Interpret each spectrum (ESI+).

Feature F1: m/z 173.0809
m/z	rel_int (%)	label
83.0494	24	C5H7O+ (loss of C3H6O3)
95.0491	13	C6H7O+ (loss of C2H6O3)
95.0857	18	C7H11+ (loss of CH2O4)
97.0650	40	C6H9O+ (loss of C2H4O3)
99.0442	25	C5H7O2+ (loss of C3H6O2)
100.1122	17
101.0599	24	C5H9O2+ (loss of C3H4O2)
111.0442	46	C6H7O2+ (loss of C2H6O2)
127.0757	14	C7H11O2+ (loss of CH2O2)
129.0547	28	C6H9O3+ (loss of C2H4O)
137.0962	12
155.0705	54	C8H11O3+ (loss of H2O)
155.1068	54
173.0813	100	C8H13O4+ precursor
-> Ion formula C8H13O4+; adduct and structure open. RT 3.0 min.

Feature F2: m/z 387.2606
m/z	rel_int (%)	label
100.1121	41	C6H14N+
180.1387	29	C11H18NO+
198.1491	67	C11H20NO2+ (loss of C7H15N3O3)
210.1489	23	C12H20NO2+ (loss of C6H15N3O3)
226.1440	23	C12H20NO3+ (loss of C6H15N3O2)
243.1704	24	C12H23N2O3+ (loss of C6H12N2O2)
244.2028	35	C12H26N3O2+ (loss of C6H9NO3)
260.1968	29	C12H26N3O3+ (loss of C6H9NO2)
307.2007	34
324.1105	35
352.1047	37
353.2076	51
370.1136	35
370.2341	100	C18H32N3O5+ (loss of NH3)
-> Ion C18H35N4O5+, likely [M+H]+ of C18H34N4O5; structure open. RT 3.2 min.

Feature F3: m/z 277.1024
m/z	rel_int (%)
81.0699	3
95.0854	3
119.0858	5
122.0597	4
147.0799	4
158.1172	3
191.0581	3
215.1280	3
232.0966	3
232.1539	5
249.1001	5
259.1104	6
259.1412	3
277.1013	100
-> Low-mass fragments fit 119.0858 C9H11+, 95.0854 C7H11+, 81.0699 C6H9+. No confident formula. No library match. RT 3.6 min.

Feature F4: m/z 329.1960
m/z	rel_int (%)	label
137.1327	59	C10H17+ (loss of C7H12O6)
165.0912	89	C10H13O2+ (loss of C7H16O4)
191.1067	100
193.0860	54
203.1432	90	C14H19O+ (loss of C3H10O5)
219.1018	59
221.1539	56	C14H21O2+ (loss of C3H8O4)
237.1122	71
247.1694	57	C16H23O2+ (loss of CH6O4)
249.1487	67	C15H21O3+ (loss of C2H8O3)
255.1227	59	C13H19O5+ (loss of C4H10O)
267.1591	48	C15H23O4+ (loss of C2H6O2)
275.1642	65	C17H23O3+ (loss of 3 H2O)
293.1745	95	C17H25O4+ (loss of 2 H2O)
-> Ion C17H29O6+, likely [M+H]+ of C17H28O6; structure open. RT 5.3 min.

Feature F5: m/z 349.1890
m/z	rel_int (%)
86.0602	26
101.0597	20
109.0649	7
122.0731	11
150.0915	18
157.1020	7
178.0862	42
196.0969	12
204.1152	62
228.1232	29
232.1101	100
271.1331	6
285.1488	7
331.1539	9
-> Low-mass fragments fit 150.0915 C9H12NO+, 109.0649 C7H9O+, 101.0597 C5H9O2+, 86.0602 C4H8NO+. No confident formula. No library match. RT 6.4 min.

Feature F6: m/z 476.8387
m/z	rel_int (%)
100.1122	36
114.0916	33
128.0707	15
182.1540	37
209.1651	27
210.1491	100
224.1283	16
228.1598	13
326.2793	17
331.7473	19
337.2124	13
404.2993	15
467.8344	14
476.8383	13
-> Low-mass fragments fit 128.0707 C6H10NO2+, 114.0916 C6H12NO+, 100.1122 C6H14N+. No confident formula. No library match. RT 6.5 min.

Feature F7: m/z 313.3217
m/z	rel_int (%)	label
95.0857	4	C7H11+
268.2638	100	C17H34NO+ (loss of C2H7N)
295.1695	5
313.3216	62	C19H41N2O+ precursor
-> [M+H]+ of C19H40N2O; a weak lead is N-[3-(dimethylamino)propyl]tetradecanamide, CCCCCCCCCCCCCC(=O)NCCCN(C)C or something close to it. RT 9.6 min.
Candidates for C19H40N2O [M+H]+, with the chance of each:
- 0.60 N-[3-(dimethylamino)propyl]tetradecanamide, CCCCCCCCCCCCCC(=O)NCCCN(C)C
- 0.40 not listed

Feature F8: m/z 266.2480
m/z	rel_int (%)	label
81.0701	86	C6H9+ (loss of C11H23NO)
83.0858	38	C6H11+ (loss of C11H21NO)
95.0856	100	C7H11+ (loss of C10H21NO)
97.1013	29	C7H13+ (loss of C10H19NO)
109.1013	67	C8H13+ (loss of C9H19NO)
119.0856	25	C9H11+ (loss of C8H21NO)
123.1169	26	C9H15+ (loss of C8H17NO)
133.1013	37	C10H13+ (loss of C7H19NO)
135.1169	26	C10H15+ (loss of C7H17NO)
147.1170	27
161.1327	29
231.2110	69	C17H27+ (loss of H2O + NH3)
249.2215	49	C17H29O+ (loss of NH3)
266.2477	45	C17H32NO+ precursor
-> Tentatively the lipid FA 17:1;O amide (C17H33NO2, [M+H-H2O]+). RT 10.5 min.

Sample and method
Source given for the study: environmental samples
Acquired on: Q Exactive
Setting: coral reef
Material: reef water dissolved organic matter
Title: Moorea2021 Diel PearlJam Recharge
Tags: Coral reefs, DOM
Repository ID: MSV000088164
